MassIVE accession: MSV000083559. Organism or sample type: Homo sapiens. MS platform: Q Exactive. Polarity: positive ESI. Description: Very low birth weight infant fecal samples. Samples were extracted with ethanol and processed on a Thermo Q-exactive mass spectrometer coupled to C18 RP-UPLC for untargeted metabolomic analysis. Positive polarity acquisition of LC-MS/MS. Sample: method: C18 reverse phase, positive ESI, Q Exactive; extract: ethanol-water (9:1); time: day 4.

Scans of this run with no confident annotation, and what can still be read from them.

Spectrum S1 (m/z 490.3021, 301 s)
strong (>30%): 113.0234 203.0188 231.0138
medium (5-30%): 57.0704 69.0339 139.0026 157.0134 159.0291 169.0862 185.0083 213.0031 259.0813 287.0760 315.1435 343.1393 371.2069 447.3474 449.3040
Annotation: C24H44NO9+; most likely C24H40O9 as [M+NH4]+. No structure assigned. Likely class: Carboxylic acids and derivatives. This scan alone may not settle the call.
Fragment ions: 371.2069 C19H31O7+ | 315.1435 C15H23O7+ | 259.0813 C11H15O7+ | 231.0138 C8H7O8+ | 213.0031 C8H5O7+ | 203.0188 C7H7O7+ | 185.0083 C7H5O6+ | 169.0862 C9H13O3+ | 159.0291 C6H7O5+ | 157.0134 C6H5O5+ | 113.0234 C5H5O3+ | 69.0339 C4H5O+ | 57.0704 C4H9+

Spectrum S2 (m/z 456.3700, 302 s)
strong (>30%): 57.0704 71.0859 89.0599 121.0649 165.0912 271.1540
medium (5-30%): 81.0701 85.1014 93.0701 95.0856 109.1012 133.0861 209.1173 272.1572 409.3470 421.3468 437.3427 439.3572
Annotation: Fragments with one fitting formula: 109.1012 C8H13+, 95.0856 C7H11+, 93.0701 C7H9+, 89.0599 C4H9O2+, 85.1014 C6H13+, 81.0701 C6H9+, 71.0859 C5H11+, 57.0704 C4H9+. Possible markers: 89.0599 (polyethylene glycol unit). No formula scored well. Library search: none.

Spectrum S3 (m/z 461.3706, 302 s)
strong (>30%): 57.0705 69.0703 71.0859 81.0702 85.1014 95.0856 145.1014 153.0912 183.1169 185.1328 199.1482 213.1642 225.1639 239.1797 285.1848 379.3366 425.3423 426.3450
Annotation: Fragments with one fitting formula: 145.1014 C11H13+, 95.0856 C7H11+, 85.1014 C6H13+, 81.0702 C6H9+, 71.0859 C5H11+, 69.0703 C5H9+, 57.0705 C4H9+. No formula scored well. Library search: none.

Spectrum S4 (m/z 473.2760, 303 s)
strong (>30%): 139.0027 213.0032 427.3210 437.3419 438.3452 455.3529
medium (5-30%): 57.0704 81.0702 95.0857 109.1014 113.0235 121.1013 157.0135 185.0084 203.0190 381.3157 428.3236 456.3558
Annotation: C24H41O9+; most likely C24H40O9 as [M+H]+. No structure assigned. Much of the strong signal is not assigned to this ion.

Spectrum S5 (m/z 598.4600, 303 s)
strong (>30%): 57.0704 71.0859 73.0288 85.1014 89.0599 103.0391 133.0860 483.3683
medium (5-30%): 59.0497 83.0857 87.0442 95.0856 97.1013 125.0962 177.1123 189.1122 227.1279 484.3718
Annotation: Fragments with one fitting formula: 103.0391 C4H7O3+, 97.1013 C7H13+, 95.0856 C7H11+, 89.0599 C4H9O2+, 87.0442 C4H7O2+, 85.1014 C6H13+, 83.0857 C6H11+, 73.0288 C3H5O2+, 71.0859 C5H11+, 59.0497 C3H7O+, 57.0704 C4H9+. Possible markers: 89.0599 (polyethylene glycol unit). No formula scored well. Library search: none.

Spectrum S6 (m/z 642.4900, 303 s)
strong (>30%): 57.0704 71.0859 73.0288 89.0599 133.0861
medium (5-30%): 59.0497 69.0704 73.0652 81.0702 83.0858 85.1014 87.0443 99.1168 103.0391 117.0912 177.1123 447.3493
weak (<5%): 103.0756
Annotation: Fragments with one fitting formula: 103.0391 C4H7O3+, 99.1168 C7H15+, 89.0599 C4H9O2+, 87.0443 C4H7O2+, 85.1014 C6H13+, 83.0858 C6H11+, 81.0702 C6H9+, 73.0652 C4H9O+, 73.0288 C3H5O2+, 71.0859 C5H11+, 69.0704 C5H9+, 59.0497 C3H7O+, 57.0704 C4H9+. Possible markers: 89.0599 (polyethylene glycol unit). Formula candidates: C36H68NO8+, score 0.20. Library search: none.

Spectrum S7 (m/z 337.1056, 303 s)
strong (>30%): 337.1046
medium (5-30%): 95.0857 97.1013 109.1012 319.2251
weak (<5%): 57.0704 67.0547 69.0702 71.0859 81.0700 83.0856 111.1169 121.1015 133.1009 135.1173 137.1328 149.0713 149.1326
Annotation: Best ion formula, uncertain: C18H18NaO5+. This scan alone may not settle the call.
Fragment ions: 337.1046 C18H18NaO5+ precursor | 135.1173 C10H15+ | 133.1009 C10H13+ | 121.1015 C9H13+ | 109.1012 C8H13+ | 97.1013 C7H13+ | 95.0857 C7H11+ | 83.0856 C6H11+ | 81.0700 C6H9+ | 71.0859 C5H11+ | 69.0702 C5H9+ | 67.0547 C5H7+ | 57.0704 C4H9+

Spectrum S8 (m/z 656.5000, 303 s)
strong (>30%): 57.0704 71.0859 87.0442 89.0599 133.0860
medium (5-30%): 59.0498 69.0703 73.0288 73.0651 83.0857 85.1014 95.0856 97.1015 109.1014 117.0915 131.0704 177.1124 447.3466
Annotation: Fragments with one fitting formula: 117.0915 C6H13O2+, 109.1014 C8H13+, 97.1015 C7H13+, 95.0856 C7H11+, 89.0599 C4H9O2+, 87.0442 C4H7O2+, 85.1014 C6H13+, 83.0857 C6H11+, 73.0288 C3H5O2+, 71.0859 C5H11+, 69.0703 C5H9+, 59.0498 C3H7O+, 57.0704 C4H9+. Possible markers: 89.0599 (polyethylene glycol unit). No formula scored well. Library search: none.

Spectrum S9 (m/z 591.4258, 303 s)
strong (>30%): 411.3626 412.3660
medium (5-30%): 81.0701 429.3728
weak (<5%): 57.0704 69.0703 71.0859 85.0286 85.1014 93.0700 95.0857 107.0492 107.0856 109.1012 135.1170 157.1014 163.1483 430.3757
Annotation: [M+H]+ of C35H58O7; a weak lead is CCC(CCC(C)C1CCC2C3C(=O)C=C4CC(OC5OC(CO)C(O)C(O)C5O)CCC4(C)C3CCC12C)C(C)C or something close to it. Likely class: Steroids and steroid derivatives.
Structure candidates for C35H58O7 [M+H]+, most likely first: CCC(CCC(C)C1CCC2C3C(=O)C=C4CC(OC5OC(CO)C(O)C(O)C5O)CCC4(C)C3CCC12C)C(C)C, p=0.67 | none of these, p=0.33
Fragment ions: 429.3728 C29H49O2+ | 411.3626 C29H47O+ | 81.0701 C6H9+

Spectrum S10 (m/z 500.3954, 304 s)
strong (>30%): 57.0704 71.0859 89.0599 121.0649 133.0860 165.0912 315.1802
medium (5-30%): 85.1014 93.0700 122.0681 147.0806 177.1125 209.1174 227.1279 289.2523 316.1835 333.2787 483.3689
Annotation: [M+NH4]+ of C28H50O6; a weak lead is CCCCCCCCCCCCc1ccc(OCCOCCOCCOCCOCCO)cc1 or something close to it. Likely class: Benzene and substituted derivatives.
Structure candidates for C28H50O6 [M+NH4]+, most likely first: CCCCCCCCCCCCc1ccc(OCCOCCOCCOCCOCCO)cc1, p=0.17 | CCCCCCCCCC(C)(C)c1ccc(OCCOCCOCCOCCOCCO)cc1 (in silico), p=0.05 | none of these, p=0.78
Fragment ions: 483.3689 C28H51O6+ loss of NH3 | 315.1802 C16H27O6+ | 227.1279 C12H19O4+ | 209.1174 C12H17O3+ | 165.0912 C10H13O2+ | 147.0806 C10H11O+ | 121.0649 C8H9O+ | 93.0700 C7H9+ | 85.1014 C6H13+ | 71.0859 C5H11+ | 57.0704 C4H9+

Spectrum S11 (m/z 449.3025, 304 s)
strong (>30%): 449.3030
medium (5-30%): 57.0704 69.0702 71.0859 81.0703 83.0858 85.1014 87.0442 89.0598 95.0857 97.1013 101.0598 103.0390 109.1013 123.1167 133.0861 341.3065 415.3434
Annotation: C28H42NaO3+; most likely C28H42O3 as [M+Na]+. No structure assigned. This scan alone may not settle the call.
Fragment ions: 449.3030 C28H42NaO3+ precursor | 123.1167 C9H15+ | 109.1013 C8H13+ | 103.0390 C4H7O3+ | 101.0598 C5H9O2+ | 97.1013 C7H13+ | 95.0857 C7H11+ | 87.0442 C4H7O2+ | 85.1014 C6H13+ | 83.0858 C6H11+ | 81.0703 C6H9+ | 71.0859 C5H11+ | 69.0702 C5H9+ | 57.0704 C4H9+

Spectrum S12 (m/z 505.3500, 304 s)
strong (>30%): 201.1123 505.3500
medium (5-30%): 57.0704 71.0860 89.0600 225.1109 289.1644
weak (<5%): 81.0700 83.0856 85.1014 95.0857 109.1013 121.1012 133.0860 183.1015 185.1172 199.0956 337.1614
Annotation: Best ion formula, uncertain: C28H50NaO6+.
Fragment ions: 505.3500 C28H50NaO6+ precursor | 337.1614 C16H26NaO6+ | 201.1123 C10H17O4+ | 185.1172 C10H17O3+ | 183.1015 C10H15O3+ | 121.1012 C9H13+ | 109.1013 C8H13+ | 95.0857 C7H11+ | 85.1014 C6H13+ | 83.0856 C6H11+ | 81.0700 C6H9+ | 71.0860 C5H11+ | 57.0704 C4H9+

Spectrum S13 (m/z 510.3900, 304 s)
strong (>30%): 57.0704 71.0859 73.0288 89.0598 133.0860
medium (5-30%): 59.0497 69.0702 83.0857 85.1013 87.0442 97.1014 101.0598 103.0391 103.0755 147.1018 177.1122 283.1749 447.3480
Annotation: Fragments with one fitting formula: 103.0391 C4H7O3+, 97.1014 C7H13+, 89.0598 C4H9O2+, 87.0442 C4H7O2+, 85.1013 C6H13+, 83.0857 C6H11+, 73.0288 C3H5O2+, 71.0859 C5H11+, 69.0702 C5H9+, 59.0497 C3H7O+, 57.0704 C4H9+. Possible markers: 89.0598 (polyethylene glycol unit). Formula candidates: C26H57NO6P+, score 0.17. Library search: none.

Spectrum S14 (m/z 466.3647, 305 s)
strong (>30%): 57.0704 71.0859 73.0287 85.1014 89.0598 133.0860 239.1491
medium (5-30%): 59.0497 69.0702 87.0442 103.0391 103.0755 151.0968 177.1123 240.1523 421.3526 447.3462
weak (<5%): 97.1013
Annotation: Fragments with one fitting formula: 103.0391 C4H7O3+, 89.0598 C4H9O2+, 87.0442 C4H7O2+, 85.1014 C6H13+, 73.0287 C3H5O2+, 71.0859 C5H11+, 69.0702 C5H9+, 59.0497 C3H7O+, 57.0704 C4H9+. Possible markers: 89.0598 (polyethylene glycol unit). No formula scored well. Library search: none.

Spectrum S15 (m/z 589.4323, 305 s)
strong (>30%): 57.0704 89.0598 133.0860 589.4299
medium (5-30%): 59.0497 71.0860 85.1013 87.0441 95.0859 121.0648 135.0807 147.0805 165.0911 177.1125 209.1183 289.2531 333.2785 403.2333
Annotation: Best ion formula, uncertain: C30H62NaO9+. Another ion of the same compound would help confirm this.
Fragment ions: 589.4299 C30H62NaO9+ precursor | 403.2333 C18H36NaO8+ | 289.2531 C20H33O+ | 209.1183 C12H17O3+ | 177.1125 C8H17O4+ | 165.0911 C10H13O2+ | 147.0805 C10H11O+ | 135.0807 C9H11O+ | 133.0860 C6H13O3+ | 121.0648 C8H9O+ | 95.0859 C7H11+ | 89.0598 C4H9O2+ | 87.0441 C4H7O2+ | 85.1013 C6H13+ | 71.0860 C5H11+ | 59.0497 C3H7O+ | 57.0704 C4H9+

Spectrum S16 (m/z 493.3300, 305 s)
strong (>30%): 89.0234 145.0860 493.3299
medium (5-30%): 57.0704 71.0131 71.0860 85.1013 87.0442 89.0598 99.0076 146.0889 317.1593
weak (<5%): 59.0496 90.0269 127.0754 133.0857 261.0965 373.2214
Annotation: Best ion formula, uncertain: C30H46NaO4+. This scan alone may not settle the call.
Structure candidates for C30H46O4 [M+Na]+, most likely first: enoxolone, CC1(C(=O)O)CCC2(C)CCC3(C)C(=CC(=O)C4C5(C)CCC(O)C(C)(C)C5CCC43C)C2C1, p=0.15 | none of these, p=0.85
Fragment ions: 493.3299 C30H46NaO4+ precursor | 145.0860 C7H13O3+ | 99.0076 C4H3O3+ | 89.0234 C3H5O3+ | 87.0442 C4H7O2+ | 85.1013 C6H13+ | 71.0860 C5H11+ | 71.0131 C3H3O2+ | 57.0704 C4H9+

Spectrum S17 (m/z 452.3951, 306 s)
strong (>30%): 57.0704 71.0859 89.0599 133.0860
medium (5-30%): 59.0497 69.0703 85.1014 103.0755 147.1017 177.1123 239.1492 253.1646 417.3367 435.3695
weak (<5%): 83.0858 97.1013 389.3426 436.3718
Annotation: [M+NH4]+ of C24H50O6; a weak lead is CCCCCCCCCCCCCCOCCOCCOCCOCCOCCO or something close to it. Likely class: Organooxygen compounds.
Structure candidates for C24H50O6 [M+NH4]+, most likely first: CCCCCCCCCCCCCCOCCOCCOCCOCCOCCO, p=0.53 | none of these, p=0.47
Fragment ions: 435.3695 C24H51O6+ loss of NH3 | 253.1646 C11H25O6+ | 239.1492 C10H23O6+ | 147.1017 C7H15O3+ | 103.0755 C5H11O2+ | 85.1014 C6H13+ | 83.0858 C6H11+ | 71.0859 C5H11+ | 69.0703 C5H9+ | 59.0497 C3H7O+ | 57.0704 C4H9+

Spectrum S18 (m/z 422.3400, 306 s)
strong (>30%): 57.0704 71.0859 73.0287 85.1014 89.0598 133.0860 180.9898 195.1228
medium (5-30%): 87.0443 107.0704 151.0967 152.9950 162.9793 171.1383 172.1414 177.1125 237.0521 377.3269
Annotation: Fragments with one fitting formula: 107.0704 C4H11O3+, 89.0598 C4H9O2+, 87.0443 C4H7O2+, 85.1014 C6H13+, 73.0287 C3H5O2+, 71.0859 C5H11+, 57.0704 C4H9+. Possible markers: 89.0598 (polyethylene glycol unit). No formula scored well. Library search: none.

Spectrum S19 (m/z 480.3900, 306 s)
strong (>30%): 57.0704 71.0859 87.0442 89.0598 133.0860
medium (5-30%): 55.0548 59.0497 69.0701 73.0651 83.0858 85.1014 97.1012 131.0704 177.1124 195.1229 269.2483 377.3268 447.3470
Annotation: C25H54NO7+; most likely C25H50O7 as [M+NH4]+. No structure assigned.
Structure candidates for C25H50O7 [M+NH4]+, most likely first: CCCCCCCCCCCCCOCCOCCOCCOCCOCCC(=O)OC, p=0.22 | none of these, p=0.78
Fragment ions: 377.3268 C21H45O5+ | 195.1229 C8H19O5+ | 131.0704 C6H11O3+ | 97.1012 C7H13+ | 87.0442 C4H7O2+ | 85.1014 C6H13+ | 83.0858 C6H11+ | 73.0651 C4H9O+ | 71.0859 C5H11+ | 69.0701 C5H9+ | 59.0497 C3H7O+ | 57.0704 C4H9+ | 55.0548 C4H7+

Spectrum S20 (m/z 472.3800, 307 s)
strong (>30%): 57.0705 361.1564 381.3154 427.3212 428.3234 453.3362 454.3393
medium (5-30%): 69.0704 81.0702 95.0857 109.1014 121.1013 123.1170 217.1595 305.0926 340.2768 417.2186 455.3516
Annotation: C30H50NO3+; most likely C30H46O3 as [M+NH4]+. No structure assigned.
Fragment ions: 455.3516 C30H47O3+ loss of NH3 | 427.3212 C28H43O3+ loss of C2H7N | 381.3154 C27H41O+ loss of C3H9NO2 | 340.2768 C24H36O+• | 217.1595 C15H21O+ | 123.1170 C9H15+ | 121.1013 C9H13+ | 109.1014 C8H13+ | 95.0857 C7H11+ | 81.0702 C6H9+ | 69.0704 C5H9+ | 57.0705 C4H9+

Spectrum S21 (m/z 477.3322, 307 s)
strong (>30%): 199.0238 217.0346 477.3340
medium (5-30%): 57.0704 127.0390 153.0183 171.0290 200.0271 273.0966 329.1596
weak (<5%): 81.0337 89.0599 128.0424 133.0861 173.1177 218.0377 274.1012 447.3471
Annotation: Best ion formula, uncertain: C30H46NaO3+. Another ion of the same compound would help confirm this. Much of the strong signal is not assigned to this ion.

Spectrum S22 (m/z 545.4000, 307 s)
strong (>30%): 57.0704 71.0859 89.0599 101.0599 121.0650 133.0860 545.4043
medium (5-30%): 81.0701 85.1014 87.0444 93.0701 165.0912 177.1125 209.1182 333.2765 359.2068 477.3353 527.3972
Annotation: Best ion formula, uncertain: C28H58NaO8+. Another ion of the same compound would help confirm this.
Fragment ions: 545.4043 C28H58NaO8+ precursor | 359.2068 C16H32NaO7+ | 209.1182 C12H17O3+ | 165.0912 C10H13O2+ | 121.0650 C8H9O+ | 101.0599 C5H9O2+ | 93.0701 C7H9+ | 87.0444 C4H7O2+ | 85.1014 C6H13+ | 81.0701 C6H9+ | 71.0859 C5H11+ | 57.0704 C4H9+

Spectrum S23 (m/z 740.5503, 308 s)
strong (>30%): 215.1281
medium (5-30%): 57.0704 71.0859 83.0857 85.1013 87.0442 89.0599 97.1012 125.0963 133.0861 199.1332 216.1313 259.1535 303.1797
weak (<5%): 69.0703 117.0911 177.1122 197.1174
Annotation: C38H78NO12+; most likely C38H74O12 as [M+NH4]+. No structure assigned. This scan alone may not settle the call.
Structure candidates for C38H74O12 [M+NH4]+, most likely first: CCCCCCCCC=CCCCCCCCC(=O)OCCOCCOCCOCCOCCOCCOCCOCCOCCOCCO (in silico), p=0.18 | none of these, p=0.82
Fragment ions: 303.1797 C15H27O6+ | 259.1535 C13H23O5+ | 215.1281 C11H19O4+ | 199.1332 C11H19O3+ | 197.1174 C11H17O3+ | 177.1122 C8H17O4+ | 133.0861 C6H13O3+ | 125.0963 C8H13O+ | 117.0911 C6H13O2+ | 97.1012 C7H13+ | 89.0599 C4H9O2+ | 87.0442 C4H7O2+ | 85.1013 C6H13+ | 83.0857 C6H11+ | 71.0859 C5H11+ | 69.0703 C5H9+ | 57.0704 C4H9+

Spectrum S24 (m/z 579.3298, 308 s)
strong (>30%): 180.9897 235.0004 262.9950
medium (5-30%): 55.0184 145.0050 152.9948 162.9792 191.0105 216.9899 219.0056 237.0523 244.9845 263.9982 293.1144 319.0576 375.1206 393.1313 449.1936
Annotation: C28H52O10P+; most likely C28H51O10P as [M+H]+. No structure assigned.
Structure candidates for C28H51O10P [M+H]+, most likely first: CCCCOC(=O)CC(C(=O)OCCCC)P(=O)(OCCCC)C(CC(=O)OCCCC)C(=O)OCCCC (in silico), p=0.18 | none of these, p=0.82
Fragment ions: 449.1936 C20H34O9P+ | 393.1313 C16H26O9P+ | 293.1144 C12H22O6P+ | 262.9950 C8H8O8P+ | 244.9845 C8H6O7P+ | 237.0523 C8H14O6P+ | 235.0004 C7H8O7P+ | 219.0056 C7H8O6P+ | 216.9899 C7H6O6P+ | 191.0105 C6H8O5P+ | 180.9897 C4H6O6P+ | 162.9792 C4H4O5P+ | 152.9948 C3H6O5P+ | 145.0050 C5H6O3P+ | 55.0184 C3H3O+

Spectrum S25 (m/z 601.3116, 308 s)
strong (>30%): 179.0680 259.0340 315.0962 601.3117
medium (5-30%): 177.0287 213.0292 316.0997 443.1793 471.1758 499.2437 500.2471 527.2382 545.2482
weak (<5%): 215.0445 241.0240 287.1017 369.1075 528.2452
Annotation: C28H51NaO10P+; most likely C28H51O10P as [M+Na]+. No structure assigned.
Fragment ions: 601.3117 C28H51NaO10P+ precursor | 545.2482 C24H43NaO10P+ loss of C4H8 | 527.2382 C24H41NaO9P+ loss of C4H10O | 471.1758 C20H33NaO9P+ | 443.1793 C19H33NaO8P+ | 369.1075 C15H23NaO7P+ | 315.0962 C12H21NaO6P+ | 287.1017 C11H21NaO5P+ | 259.0340 C8H13NaO6P+ | 241.0240 C8H11NaO5P+ | 215.0445 C7H13NaO4P+ | 213.0292 C7H11NaO4P+ | 179.0680 C8H12NaO3+ | 177.0287 C4H11NaO4P+
